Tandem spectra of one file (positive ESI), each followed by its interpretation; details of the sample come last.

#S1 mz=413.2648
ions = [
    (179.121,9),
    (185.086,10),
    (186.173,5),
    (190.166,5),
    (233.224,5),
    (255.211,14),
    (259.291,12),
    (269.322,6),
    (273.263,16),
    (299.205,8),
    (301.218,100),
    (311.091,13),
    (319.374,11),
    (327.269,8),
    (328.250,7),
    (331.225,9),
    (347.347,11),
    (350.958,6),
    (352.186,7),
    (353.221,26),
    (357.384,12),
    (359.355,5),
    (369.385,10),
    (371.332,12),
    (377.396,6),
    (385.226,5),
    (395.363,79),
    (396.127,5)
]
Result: Tentative composition C24H38NaO4+. Another ion of the same compound would help confirm this. RT 88.7 min.

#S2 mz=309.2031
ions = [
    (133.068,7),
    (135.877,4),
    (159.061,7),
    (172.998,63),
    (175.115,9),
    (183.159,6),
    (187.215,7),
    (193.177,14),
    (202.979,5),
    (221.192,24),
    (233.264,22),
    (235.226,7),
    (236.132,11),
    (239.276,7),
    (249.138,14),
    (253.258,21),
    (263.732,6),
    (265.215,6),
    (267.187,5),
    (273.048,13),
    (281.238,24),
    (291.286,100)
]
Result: Tentative composition C16H30NaO4+. This scan alone may not settle the call. Some main peaks are unassigned, so the spectrum may be mixed. RT 89.1 min.

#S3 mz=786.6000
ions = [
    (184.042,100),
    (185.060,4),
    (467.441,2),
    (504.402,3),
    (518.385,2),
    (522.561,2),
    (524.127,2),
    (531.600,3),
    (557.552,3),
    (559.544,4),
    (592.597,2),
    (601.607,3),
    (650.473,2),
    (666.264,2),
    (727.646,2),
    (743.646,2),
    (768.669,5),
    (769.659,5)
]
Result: Tentative composition C44H85NO8P+. RT 89.5 min.

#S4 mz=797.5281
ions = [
    (339.315,2),
    (441.174,12),
    (459.248,100,"C21H41NaO7P+"),
    (460.207,8),
    (523.596,7),
    (524.479,15),
    (537.583,4),
    (538.533,8),
    (543.415,2),
    (551.631,4),
    (552.527,10,"C39H68O+•"),
    (625.620,2),
    (656.655,2),
    (663.552,4),
    (737.590,4),
    (738.629,6),
    (739.478,3),
    (779.554,37),
    (780.606,3)
]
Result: Tentative composition C42H79NaO10P+. RT 90.0 min.

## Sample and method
Species: Homo sapiens
Mass spectrometer: LTQ Orbitrap Velos
Study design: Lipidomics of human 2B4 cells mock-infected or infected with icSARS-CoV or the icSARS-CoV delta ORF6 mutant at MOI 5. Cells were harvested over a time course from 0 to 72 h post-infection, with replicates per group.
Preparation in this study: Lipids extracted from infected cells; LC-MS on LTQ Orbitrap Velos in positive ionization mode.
Treatment: mock infection
Material: cells
Dose: MOI 5
Time: 12 h post-infection
Strain: 2B4
Method: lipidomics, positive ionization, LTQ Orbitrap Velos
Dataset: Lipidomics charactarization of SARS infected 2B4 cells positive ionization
